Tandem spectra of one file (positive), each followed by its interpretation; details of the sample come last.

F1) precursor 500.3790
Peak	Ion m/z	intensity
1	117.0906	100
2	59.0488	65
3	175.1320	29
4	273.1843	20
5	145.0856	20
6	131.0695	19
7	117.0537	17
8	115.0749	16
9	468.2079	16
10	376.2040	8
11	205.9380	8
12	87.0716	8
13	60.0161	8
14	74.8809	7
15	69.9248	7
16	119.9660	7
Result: [M+NH4]+ of C24H50O9, probably PPG (8), CC(O)COC(C)COC(C)COC(C)COC(C)COC(C)COC(C)COC(C)CO. Estimated probability 0.83. Eluted at 7.1 min.
Peak formulas, by exact mass: 273.1843 C18H25O2+; 175.1320 C9H19O3+; 145.0856 C7H13O3+; 131.0695 C6H11O3+; 117.0906 C6H13O2+; 117.0537 C5H9O3+; 115.0749 C6H11O2+; 59.0488 C3H7O+
Ranked candidates for C24H50O9 [M+NH4]+: PPG (8), CC(O)COC(C)COC(C)COC(C)COC(C)COC(C)COC(C)COC(C)CO 83%; not listed 17%

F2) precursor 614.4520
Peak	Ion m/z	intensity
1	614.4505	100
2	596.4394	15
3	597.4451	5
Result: Best ion formula, uncertain: C36H60N3O5+. Estimated probability 0.83. Eluted at 7.2 min.
Peak formulas, by exact mass: 614.4505 C36H60N3O5+ precursor; 596.4394 C36H58N3O4+ loss of H2O

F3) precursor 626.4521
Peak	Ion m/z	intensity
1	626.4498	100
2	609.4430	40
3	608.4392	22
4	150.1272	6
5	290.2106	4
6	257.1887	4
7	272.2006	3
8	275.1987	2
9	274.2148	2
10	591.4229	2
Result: Best ion formula, uncertain: C37H60N3O5+. Eluted at 7.2 min.

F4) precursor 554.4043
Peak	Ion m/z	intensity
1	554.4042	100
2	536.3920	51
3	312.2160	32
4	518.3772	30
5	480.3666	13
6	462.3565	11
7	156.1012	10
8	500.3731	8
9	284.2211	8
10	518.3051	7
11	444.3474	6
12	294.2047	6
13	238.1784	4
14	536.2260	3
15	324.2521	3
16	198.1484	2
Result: Likely formula C31H55NO7 ([M+H]+, ion C31H56NO7+). Estimated probability 0.71. Eluted at 7.3 min.
Peak formulas, by exact mass: 554.4042 C31H56NO7+ precursor; 536.3920 C31H54NO6+ loss of H2O; 480.3666 C28H50NO5+ loss of C3H6O2; 462.3565 C28H48NO4+ loss of C3H8O3; 324.2521 C19H34NO3+; 312.2160 C17H30NO4+; 294.2047 C17H28NO3+; 284.2211 C16H30NO3+; 238.1784 C14H24NO2+; 198.1484 C11H20NO2+; 156.1012 C8H14NO2+

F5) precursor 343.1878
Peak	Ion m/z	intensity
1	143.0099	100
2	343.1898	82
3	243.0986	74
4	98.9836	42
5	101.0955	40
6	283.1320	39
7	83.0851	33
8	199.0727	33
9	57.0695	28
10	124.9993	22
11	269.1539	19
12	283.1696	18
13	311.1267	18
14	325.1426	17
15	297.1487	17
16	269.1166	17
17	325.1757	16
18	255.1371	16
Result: Likely formula C14H31O7P ([M+H]+, ion C14H32O7P+). A better scan would help confirm this. Estimated probability 0.71. Eluted at 7.3 min.
Peak formulas, by exact mass: 343.1898 C14H32O7P+ precursor; 325.1757 C14H30O6P+ loss of H2O; 243.0986 C8H20O6P+; 199.0727 C6H16O5P+; 143.0099 C2H8O5P+; 124.9993 C2H6O4P+; 101.0955 C6H13O+; 98.9836 H4O4P+; 83.0851 C6H11+; 57.0695 C4H9+
Ranked candidates for C14H31O7P [M+H]+: bis(2-butoxyethyl) 2-hydroxyethyl phosphate, CCCCOCCOP(=O)(OCCO)OCCOCCCC 23%; not listed 77%

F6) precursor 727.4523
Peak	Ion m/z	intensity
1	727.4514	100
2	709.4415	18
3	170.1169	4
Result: Likely formula C41H62N2O9 ([M+H]+, ion C41H63N2O9+). A better scan would help confirm this. Estimated probability 0.71. Eluted at 7.4 min.
Peak formulas, by exact mass: 727.4514 C41H63N2O9+ precursor; 709.4415 C41H61N2O8+ loss of H2O; 170.1169 C9H16NO2+

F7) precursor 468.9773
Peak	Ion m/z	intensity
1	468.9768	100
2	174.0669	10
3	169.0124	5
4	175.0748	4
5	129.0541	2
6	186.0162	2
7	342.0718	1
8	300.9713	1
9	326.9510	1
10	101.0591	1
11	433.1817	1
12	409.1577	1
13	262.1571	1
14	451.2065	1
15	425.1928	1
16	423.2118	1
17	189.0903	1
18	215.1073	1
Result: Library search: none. Formula: undetermined. Low-mass fragments fit 129.0541 C6H9O3+, 101.0591 C5H9O2+. Eluted at 7.4 min.

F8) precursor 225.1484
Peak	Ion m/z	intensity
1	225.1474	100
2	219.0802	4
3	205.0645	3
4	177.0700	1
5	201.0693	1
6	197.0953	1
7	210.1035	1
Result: Ion formula C13H21O3+; adduct and structure open. A better scan would help confirm this. Eluted at 7.4 min.

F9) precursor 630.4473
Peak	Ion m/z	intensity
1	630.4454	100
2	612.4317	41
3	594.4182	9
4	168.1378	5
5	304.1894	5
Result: Ion formula C36H60N3O6+; adduct and structure open. A better scan would help confirm this. Eluted at 7.5 min.

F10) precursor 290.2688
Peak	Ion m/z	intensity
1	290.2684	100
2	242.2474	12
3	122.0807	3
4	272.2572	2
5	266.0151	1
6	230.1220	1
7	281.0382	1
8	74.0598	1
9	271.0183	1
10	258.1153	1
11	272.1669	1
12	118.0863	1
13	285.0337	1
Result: Tentatively N,N-bis(2-hydroxyethyl)dodecan-1-amine oxide, CCCCCCCCCCCC[N+]([O-])(CCO)CCO or a related isomer (C16H35NO3, [M+H]+). Estimated probability 0.64. Eluted at 7.5 min.
Peak formulas, by exact mass: 290.2684 C16H36NO3+ precursor; 272.2572 C16H34NO2+ loss of H2O; 242.2474 C15H32NO+ loss of CH4O2; 122.0807 C4H12NO3+; 118.0863 C5H12NO2+; 74.0598 C3H8NO+
Ranked candidates for C16H35NO3 [M+H]+: N,N-bis(2-hydroxyethyl)dodecan-1-amine oxide, CCCCCCCCCCCC[N+]([O-])(CCO)CCO 64%; not listed 36%

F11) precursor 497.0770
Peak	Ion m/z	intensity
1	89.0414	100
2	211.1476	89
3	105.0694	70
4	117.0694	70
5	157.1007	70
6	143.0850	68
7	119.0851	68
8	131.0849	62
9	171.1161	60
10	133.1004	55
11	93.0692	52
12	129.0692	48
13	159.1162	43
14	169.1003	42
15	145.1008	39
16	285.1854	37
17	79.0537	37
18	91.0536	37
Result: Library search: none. Formula: undetermined. Low-mass fragments fit 171.1161 C13H15+, 169.1003 C13H13+, 159.1162 C12H15+, 157.1007 C12H13+, 145.1008 C11H13+, 143.0850 C11H11+, 133.1004 C10H13+, 131.0849 C10H11+, 129.0692 C10H9+, 119.0851 C9H11+, 117.0694 C9H9+, 105.0694 C8H9+, 93.0692 C7H9+, 91.0536 C7H7+, 79.0537 C6H7+. Possible markers: 91.0536 (benzyl or tropylium). Eluted at 7.5 min.

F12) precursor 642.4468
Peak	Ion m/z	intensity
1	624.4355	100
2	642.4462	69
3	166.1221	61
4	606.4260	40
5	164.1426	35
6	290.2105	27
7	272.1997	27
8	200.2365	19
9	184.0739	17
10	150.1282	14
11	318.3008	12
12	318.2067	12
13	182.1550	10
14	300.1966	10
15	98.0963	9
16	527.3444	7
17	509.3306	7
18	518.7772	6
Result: Best ion formula, uncertain: C37H60N3O6+. A better scan would help confirm this. Estimated probability 0.79. Eluted at 7.6 min.
Peak formulas, by exact mass: 642.4462 C37H60N3O6+ precursor; 624.4355 C37H58N3O5+ loss of H2O; 606.4260 C37H56N3O4+ loss of 2 H2O; 318.3008 C21H38N2+•; 290.2105 C18H28NO2+; 272.1997 C18H26NO+; 200.2365 C13H30N+; 166.1221 C10H16NO+; 164.1426 C11H18N+; 150.1282 C10H16N+; 98.0963 C6H12N+

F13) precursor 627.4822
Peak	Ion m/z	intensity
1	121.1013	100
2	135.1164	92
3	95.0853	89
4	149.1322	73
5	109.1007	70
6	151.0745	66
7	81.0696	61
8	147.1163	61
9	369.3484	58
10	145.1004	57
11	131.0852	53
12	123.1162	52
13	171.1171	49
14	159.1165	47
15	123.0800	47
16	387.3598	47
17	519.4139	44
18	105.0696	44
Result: Likely formula C36H66O8 ([M+H]+, ion C36H67O8+). A better scan would help confirm this. Estimated probability 0.78. Eluted at 7.7 min.
Peak formulas, by exact mass: 387.3598 C27H47O+; 171.1171 C13H15+; 159.1165 C12H15+; 151.0745 C9H11O2+; 149.1322 C11H17+; 147.1163 C11H15+; 145.1004 C11H13+; 135.1164 C10H15+; 131.0852 C10H11+; 123.1162 C9H15+; 123.0800 C8H11O+; 121.1013 C9H13+; 109.1007 C8H13+; 105.0696 C8H9+; 95.0853 C7H11+; 81.0696 C6H9+

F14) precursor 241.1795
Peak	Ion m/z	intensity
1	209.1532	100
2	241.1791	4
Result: Likely formula C14H24O3 ([M+H]+, ion C14H25O3+). Estimated probability 0.75. Eluted at 7.7 min.
Peak formulas, by exact mass: 241.1791 C14H25O3+ precursor; 209.1532 C13H21O2+ loss of CH4O

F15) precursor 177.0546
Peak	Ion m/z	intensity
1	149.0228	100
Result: [M+H-H2O]+ of C10H10O4; best candidate, uncertain: Monoethyl phthalate, CCOC(=O)c1ccccc1C(=O)O. Estimated probability 0.63. Eluted at 7.8 min.
Peak formulas, by exact mass: 149.0228 C8H5O3+ loss of C2H4
Ranked candidates for C10H10O4 [M+H-H2O]+: Monoethyl phthalate, CCOC(=O)c1ccccc1C(=O)O 63%; not listed 37%

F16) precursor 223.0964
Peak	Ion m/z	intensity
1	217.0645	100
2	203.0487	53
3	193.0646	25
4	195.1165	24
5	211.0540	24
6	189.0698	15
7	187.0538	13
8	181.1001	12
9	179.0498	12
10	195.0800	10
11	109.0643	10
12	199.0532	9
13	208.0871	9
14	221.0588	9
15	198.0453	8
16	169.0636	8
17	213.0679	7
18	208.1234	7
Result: Ion formula C12H15O4+; adduct and structure open. A better scan would help confirm this. Eluted at 7.8 min.

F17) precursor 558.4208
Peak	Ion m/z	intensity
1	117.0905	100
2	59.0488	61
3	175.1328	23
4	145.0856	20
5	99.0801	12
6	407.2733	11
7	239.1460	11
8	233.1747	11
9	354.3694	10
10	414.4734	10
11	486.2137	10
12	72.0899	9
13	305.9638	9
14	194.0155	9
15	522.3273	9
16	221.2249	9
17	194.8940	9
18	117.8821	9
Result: [M+NH4]+ of C27H56O10, probably PPG (9), CC(O)COC(C)COC(C)COC(C)COC(C)COC(C)COC(C)COC(C)COC(C)CO. Estimated probability 0.81. Eluted at 7.8 min.
Peak formulas, by exact mass: 233.1747 C12H25O4+; 221.2249 C16H29+; 175.1328 C9H19O3+; 145.0856 C7H13O3+; 117.0905 C6H13O2+; 99.0801 C6H11O+; 59.0488 C3H7O+
Ranked candidates for C27H56O10 [M+NH4]+: PPG (9), CC(O)COC(C)COC(C)COC(C)COC(C)COC(C)COC(C)COC(C)COC(C)CO 81%; not listed 19%

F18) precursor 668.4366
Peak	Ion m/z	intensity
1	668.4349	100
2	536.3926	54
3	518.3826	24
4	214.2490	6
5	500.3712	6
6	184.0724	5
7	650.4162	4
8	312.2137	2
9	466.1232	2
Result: Best ion formula, uncertain: C36H62NO10+. A better scan would help confirm this. Estimated probability 0.89. Eluted at 7.8 min.
Peak formulas, by exact mass: 668.4349 C36H62NO10+ precursor; 536.3926 C31H54NO6+; 518.3826 C31H52NO5+; 500.3712 C31H50NO4+

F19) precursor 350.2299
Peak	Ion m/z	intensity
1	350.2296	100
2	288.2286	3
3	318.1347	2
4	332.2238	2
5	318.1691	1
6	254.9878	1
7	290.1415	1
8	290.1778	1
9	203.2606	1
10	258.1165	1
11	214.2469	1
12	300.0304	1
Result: Best ion formula, uncertain: C18H33NNaO4+. A better scan would help confirm this. Eluted at 7.9 min.

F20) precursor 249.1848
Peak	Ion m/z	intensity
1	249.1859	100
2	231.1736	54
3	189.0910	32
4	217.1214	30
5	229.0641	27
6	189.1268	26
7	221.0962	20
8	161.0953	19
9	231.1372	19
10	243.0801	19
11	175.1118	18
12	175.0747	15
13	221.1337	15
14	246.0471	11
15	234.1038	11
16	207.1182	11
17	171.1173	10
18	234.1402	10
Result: Ion formula C16H25O2+; adduct and structure open. A better scan would help confirm this. Eluted at 8.0 min.

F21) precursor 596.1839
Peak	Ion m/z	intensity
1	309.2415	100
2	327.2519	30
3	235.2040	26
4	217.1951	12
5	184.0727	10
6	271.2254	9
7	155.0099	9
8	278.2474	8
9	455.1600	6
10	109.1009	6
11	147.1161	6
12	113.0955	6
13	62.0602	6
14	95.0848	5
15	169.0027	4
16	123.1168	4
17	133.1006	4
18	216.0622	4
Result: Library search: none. Formula: undetermined. Low-mass fragments fit 147.1161 C11H15+, 113.0955 C7H13O+, 109.1009 C8H13+, 95.0848 C7H11+, 62.0602 C2H8NO+. Eluted at 8.0 min.

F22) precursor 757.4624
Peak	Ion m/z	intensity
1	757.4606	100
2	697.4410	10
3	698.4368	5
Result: Best ion formula, uncertain: C42H65N2O10+. A better scan would help confirm this. Estimated probability 0.86. Eluted at 8.0 min.
Peak formulas, by exact mass: 757.4606 C42H65N2O10+ precursor; 698.4368 C41H62O9+•; 697.4410 C40H61N2O8+ loss of C2H4O2

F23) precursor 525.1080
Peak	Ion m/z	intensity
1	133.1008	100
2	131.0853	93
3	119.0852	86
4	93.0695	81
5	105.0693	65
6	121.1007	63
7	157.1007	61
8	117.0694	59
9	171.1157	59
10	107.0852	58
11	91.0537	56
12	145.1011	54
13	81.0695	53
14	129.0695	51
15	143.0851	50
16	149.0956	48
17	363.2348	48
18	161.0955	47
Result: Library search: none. Ranked ion formulas (unconfirmed): C19H25O17+ (96% of fragment height). If C19H25O17+: peaks explained: 171.1157 C13H15+, 161.0955 C11H13O+, 157.1007 C12H13+, 149.0956 C10H13O+, 145.1011 C11H13+, 143.0851 C11H11+, 133.1008 C10H13+, 131.0853 C10H11+, 129.0695 C10H9+, 121.1007 C9H13+, 119.0852 C9H11+, 117.0694 C9H9+, 107.0852 C8H11+, 105.0693 C8H9+, 93.0695 C7H9+, 91.0537 C7H7+, 81.0695 C6H9+. Eluted at 8.1 min.

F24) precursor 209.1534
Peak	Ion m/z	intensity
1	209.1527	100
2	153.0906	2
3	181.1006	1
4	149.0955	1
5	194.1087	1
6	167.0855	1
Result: Likely formula C13H20O2 ([M+H]+, ion C13H21O2+). Estimated probability 0.83. Eluted at 8.1 min.
Peak formulas, by exact mass: 209.1527 C13H21O2+ precursor; 153.0906 C9H13O2+ loss of C4H8; 149.0955 C10H13O+ loss of C3H8O

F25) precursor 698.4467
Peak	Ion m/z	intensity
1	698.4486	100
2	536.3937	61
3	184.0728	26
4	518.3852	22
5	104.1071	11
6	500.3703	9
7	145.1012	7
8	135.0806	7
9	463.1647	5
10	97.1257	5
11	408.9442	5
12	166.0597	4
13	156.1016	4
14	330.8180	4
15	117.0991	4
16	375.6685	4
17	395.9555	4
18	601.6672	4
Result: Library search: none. Formula: undetermined. Losses from the precursor: C6H10O5 to 536.3937. Low-mass fragments fit 156.1016 C8H14NO2+. Eluted at 8.2 min.

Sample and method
Source given for the study: environmental samples
MS platform: LTQ Orbitrap Elite
Latitude and longitude as deposited: 32.54 N, 117.13 W
Setting: surf zone
Extract: PPL solid-phase extraction
Site: Border Field
Material: seawater or river water
Method: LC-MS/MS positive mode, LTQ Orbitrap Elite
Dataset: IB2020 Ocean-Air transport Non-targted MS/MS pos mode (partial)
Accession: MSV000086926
